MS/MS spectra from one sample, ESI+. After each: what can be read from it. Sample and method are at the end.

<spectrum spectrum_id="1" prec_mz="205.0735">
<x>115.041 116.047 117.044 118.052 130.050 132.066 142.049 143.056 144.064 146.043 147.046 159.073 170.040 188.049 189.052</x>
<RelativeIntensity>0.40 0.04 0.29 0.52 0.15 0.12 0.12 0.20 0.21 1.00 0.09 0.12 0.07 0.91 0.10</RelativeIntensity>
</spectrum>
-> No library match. No confident formula. tR 57 s.

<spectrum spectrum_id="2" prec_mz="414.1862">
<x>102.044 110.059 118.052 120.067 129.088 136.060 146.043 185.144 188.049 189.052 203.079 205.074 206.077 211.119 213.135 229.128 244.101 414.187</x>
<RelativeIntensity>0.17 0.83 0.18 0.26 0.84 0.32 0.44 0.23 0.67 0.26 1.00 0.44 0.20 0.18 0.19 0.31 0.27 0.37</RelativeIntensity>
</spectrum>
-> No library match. No confident formula. tR 65 s.

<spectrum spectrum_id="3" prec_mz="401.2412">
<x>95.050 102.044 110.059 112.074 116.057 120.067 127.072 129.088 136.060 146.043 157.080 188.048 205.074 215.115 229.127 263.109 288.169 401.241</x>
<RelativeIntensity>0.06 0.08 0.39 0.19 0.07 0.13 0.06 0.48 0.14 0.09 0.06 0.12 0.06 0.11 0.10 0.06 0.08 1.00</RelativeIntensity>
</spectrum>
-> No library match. No confident formula. Low-mass fragments fit 95.050 C6H7O+. tR 71 s.

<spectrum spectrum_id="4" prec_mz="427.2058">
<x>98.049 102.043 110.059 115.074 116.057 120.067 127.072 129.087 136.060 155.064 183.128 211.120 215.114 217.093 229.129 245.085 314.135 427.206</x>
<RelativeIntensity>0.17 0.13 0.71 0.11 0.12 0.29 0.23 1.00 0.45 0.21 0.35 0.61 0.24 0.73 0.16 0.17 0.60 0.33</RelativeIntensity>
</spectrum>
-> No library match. No confident formula. tR 77 s.

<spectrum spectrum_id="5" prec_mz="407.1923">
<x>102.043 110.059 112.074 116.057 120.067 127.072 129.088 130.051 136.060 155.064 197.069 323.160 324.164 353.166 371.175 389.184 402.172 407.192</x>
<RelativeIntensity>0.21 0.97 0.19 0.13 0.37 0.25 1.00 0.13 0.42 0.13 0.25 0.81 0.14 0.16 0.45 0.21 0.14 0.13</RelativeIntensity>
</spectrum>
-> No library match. No confident formula. Low-mass fragments fit 130.051 C5H8NO3+. tR 83 s.

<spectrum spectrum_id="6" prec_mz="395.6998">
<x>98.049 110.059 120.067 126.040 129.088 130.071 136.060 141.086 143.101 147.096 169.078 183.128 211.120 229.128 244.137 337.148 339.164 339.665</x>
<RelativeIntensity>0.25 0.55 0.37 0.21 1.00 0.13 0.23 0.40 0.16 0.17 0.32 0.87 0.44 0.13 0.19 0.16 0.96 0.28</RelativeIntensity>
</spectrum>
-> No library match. No confident formula. tR 88 s.

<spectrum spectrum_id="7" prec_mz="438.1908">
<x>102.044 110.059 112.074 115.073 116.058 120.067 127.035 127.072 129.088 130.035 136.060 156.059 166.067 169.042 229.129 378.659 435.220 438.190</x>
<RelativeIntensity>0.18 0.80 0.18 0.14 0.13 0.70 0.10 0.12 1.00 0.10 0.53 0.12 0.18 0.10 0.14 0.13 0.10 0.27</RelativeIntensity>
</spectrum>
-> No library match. No confident formula. tR 92 s.

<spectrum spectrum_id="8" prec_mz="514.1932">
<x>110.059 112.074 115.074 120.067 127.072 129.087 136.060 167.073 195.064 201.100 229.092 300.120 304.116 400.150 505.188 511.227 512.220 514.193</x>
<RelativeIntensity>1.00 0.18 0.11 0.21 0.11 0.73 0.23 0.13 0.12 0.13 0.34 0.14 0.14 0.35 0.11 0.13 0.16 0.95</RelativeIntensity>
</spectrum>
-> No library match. No confident formula. tR 94 s.

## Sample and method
MS platform: Bruker maXis II
Preparation in this study: Sec-butanol extracts of ISP2 cultures, desferrioxamine-rich fractions, LC-MS on a Bruker maXis II.
Medium: ISP2
Run type: medium control
Project: Lupine rhizosphere culture collection - Streptomyces sp. S29 coculture dataset
Tags: Streptomyces, Actinobacteria, Coculture, siderophores
